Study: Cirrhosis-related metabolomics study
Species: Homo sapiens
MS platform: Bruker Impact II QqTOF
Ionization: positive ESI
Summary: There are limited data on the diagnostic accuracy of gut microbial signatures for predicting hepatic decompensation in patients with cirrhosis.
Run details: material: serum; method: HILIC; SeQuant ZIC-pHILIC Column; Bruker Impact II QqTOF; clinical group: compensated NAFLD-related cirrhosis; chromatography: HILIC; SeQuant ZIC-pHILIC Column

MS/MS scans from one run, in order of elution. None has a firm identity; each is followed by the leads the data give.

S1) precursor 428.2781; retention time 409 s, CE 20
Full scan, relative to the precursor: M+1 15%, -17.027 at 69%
• 71.0858=6 C5H11+
• 85.1007=5 C6H13+
• 95.0853=7 C7H11+
• 98.9840=10 H4O4P+
• 109.1002=5 C8H13+
• 123.1178=5 C9H15+
• 155.0093=48 C3H8O5P+
• 173.0198=5 C3H10O6P+
• 239.2352=10 C16H31O+
• 311.2557=6
• 313.2731=100
• 314.2771=22
• 393.2401=88 C19H38O6P+ (H2O + NH3 lost)
• 394.2432=19
Result: Tentative composition C19H43NO7P+. Another ion of the same compound would help confirm this. (p = 0.70)

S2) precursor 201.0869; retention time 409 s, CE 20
• 84.0446=100 C4H6NO+
• 90.0548=46 C3H8NO2+
Result: Composition C8H13N2O4+; not identified further. Class: Carboxylic acids and derivatives. (p = 1.00).
Ranked candidates: 2-[[(2S)-5-oxopyrrolidine-2-carbonyl]amino]propanoic acid, CC(NC(=O)C1CCC(=O)N1)C(=O)O as [M+H]+: 0.39 | r-glutamyl alanine, CC(NC(=O)C(N)CCC(=O)O)C(=O)O as [M+H-H2O]+: 0.10 | none of these: 0.51

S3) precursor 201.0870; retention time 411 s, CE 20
• 84.0441=100 C4H6NO+
• 90.0552=53 C3H8NO2+
Result: Composition C8H13N2O4+; not identified further. Class: Carboxylic acids and derivatives. (p = 1.00)

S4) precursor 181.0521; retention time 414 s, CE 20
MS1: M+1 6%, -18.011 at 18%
• 69.0334=100 C4H5O+
• 103.0223=11 C4H7OS+ (C2H6O3 lost)
• 133.0307=11 C5H9O2S+ (CH4O2 lost)
• 163.0400=14 C6H11O3S+ (H2O lost)
Result: Composition C6H13O4S+; not identified further. A better scan would help confirm this. (p = 0.97)

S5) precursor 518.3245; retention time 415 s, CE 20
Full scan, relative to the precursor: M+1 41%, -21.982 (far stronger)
• 86.0960=7 C5H12N+
• 104.1071=100 C5H14NO+
• 184.0719=93 C5H15NO4P+
• 459.2495=14 C23H40O7P+ (C3H9N lost)
• 504.3455=6
• 518.3232=22 C26H49NO7P+ (precursor)
Result: C26H49NO7P+; most likely C26H48NO7P as [M+H]+. No structure assigned. Class: Glycerophospholipids. (p = 0.88)

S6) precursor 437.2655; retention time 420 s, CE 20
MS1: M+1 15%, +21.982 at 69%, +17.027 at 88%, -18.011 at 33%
• 98.9841=64 H4O4P+
• 155.0095=100 C3H8O5P+
• 337.2710=89 C21H37O3+ (H5O4P lost)
• 339.2891=84 C21H39O3+ (H3PO4 lost)
• 419.2558=48 C21H40O6P+ (H2O lost)
Result: C21H42O7P+; most likely C21H41O7P as [M+H]+. No structure assigned. Class: Glycerophospholipids. A better scan would help confirm this. (p = 0.85)

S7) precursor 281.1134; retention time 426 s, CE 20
• 73.0281=62 C3H5O2+
• 107.0495=73 C7H7O+
• 130.0489=100 C5H8NO3+
Result: C13H17N2O5+; most likely C13H16N2O5 as [M+H]+. No structure assigned. Class: Carboxylic acids and derivatives. A better scan would help confirm this. (p = 0.93).
Ranked candidates for C13H16N2O5 [M+H]+: NC(=O)CCC(NC(=O)Cc1ccc(O)cc1)C(=O)O (in silico): 0.19 | 3-hydroxyphenylacetoylglutamine, NC(=O)CCC(NC(=O)Cc1cccc(O)c1)C(=O)O: 0.07 | none of these: 0.74

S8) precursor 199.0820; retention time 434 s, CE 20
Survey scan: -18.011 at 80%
• 157.0697=64 C5H9N4O2+ (C2H2O lost)
• 181.0710=100 C7H9N4O2+ (H2O lost)
Result: C7H11N4O3+; most likely C7H10N4O3 as [M+H]+. No structure assigned. Class: Organonitrogen compounds. A better scan would help confirm this. (p = 0.93).
Ranked candidates for C7H10N4O3 [M+H]+: 5-Acetylamino-6-amino-3-methyluracil, CC(=O)Nc1c(N)[nH]c(=O)n(C)c1=O: 0.30 | 6-amino-5[N-methylformylamino]-1-methyluracil, CC(=O)Nc1c(O)nc(=O)n(C)c1N: 0.05 | 2-hydroxy-1,7-dimethyl-3,9-dihydro-2H-purine-6,8-dione, CN1C(=O)c2c([nH]c(=O)n2C)NC1O: 0.03 | none of these: 0.62

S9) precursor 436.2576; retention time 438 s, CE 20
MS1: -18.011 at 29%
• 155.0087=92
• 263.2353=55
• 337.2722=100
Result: Probably LPA 18:2, C21H39O7P, as [M+H]+. What was isolated is the M+1 isotope of that ion. (p = 0.71)

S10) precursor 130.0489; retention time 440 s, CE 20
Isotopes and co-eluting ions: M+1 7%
• 73.0648=32
• 84.0445=100 C4H6NO+ (CH2O2 lost)
Result: Composition C5H8NO3+; not identified further. (p = 0.99).
Ranked candidates for C5H7NO3 [M+H]+: 4-hydroxy-2,3-dihydro-1H-pyrrole-2-carboxylic acid, O=C(O)C1CC(O)=CN1: 0.05 | Pyroglutamic acid, O=C1CCC(C(=O)O)N1: 0.05 | 1-formylazetidine-2-carboxylic acid, O=CN1CCC1C(=O)O: 0.04 | none of these: 0.86

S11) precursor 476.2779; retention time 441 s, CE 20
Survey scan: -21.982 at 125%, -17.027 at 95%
• 98.9843=67 H4O4P+
• 203.1793=39 C15H23+
• 269.2250=40 C20H29+
• 287.2362=100 C20H31O+
• 361.2727=84
• 363.2909=50
• 441.2431=41 C23H38O6P+ (H2O + NH3 lost)
• 459.2552=49
Result: Tentative composition C23H43NO7P+. A better scan would help confirm this. (p = 0.69)

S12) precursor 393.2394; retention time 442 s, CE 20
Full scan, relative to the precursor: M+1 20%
• 155.0098=100 C3H8O5P+
• 239.2365=36 C16H31O+
Result: A weak lead: LPA 16:0, C19H39O7P, [M+H-H2O]+. Another ion of the same compound would help confirm this. (p = 0.54)

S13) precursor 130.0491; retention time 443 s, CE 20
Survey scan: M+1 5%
• 73.0648=11
• 84.0444=100 C4H6NO+ (CH2O2 lost)
• 130.0493=14 C5H8NO3+ (precursor)
Result: Composition C5H8NO3+; not identified further. (p = 0.99)

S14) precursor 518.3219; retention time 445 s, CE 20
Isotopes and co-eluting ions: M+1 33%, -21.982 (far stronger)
• 104.1076=91 C5H14NO+
• 184.0721=100
• 459.2483=11 C21H41NaO7P+ (C3H9N lost)
• 504.3454=8
• 518.3259=14 C24H50NNaO7P+ (precursor)
Result: Tentative composition C24H50NNaO7P+. Another ion of the same compound would help confirm this. (p = 0.75)

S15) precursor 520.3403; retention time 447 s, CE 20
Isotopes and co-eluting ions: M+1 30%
• 86.0967=5 C5H12N+
• 104.1075=90 C5H14NO+
• 184.0724=100 C5H15NO4P+
• 506.3629=6
• 520.3397=19 C26H51NO7P+ (precursor)
Result: C26H51NO7P+; most likely C26H50NO7P as [M+H]+. No structure assigned. Class: Glycerophospholipids. (p = 0.95)
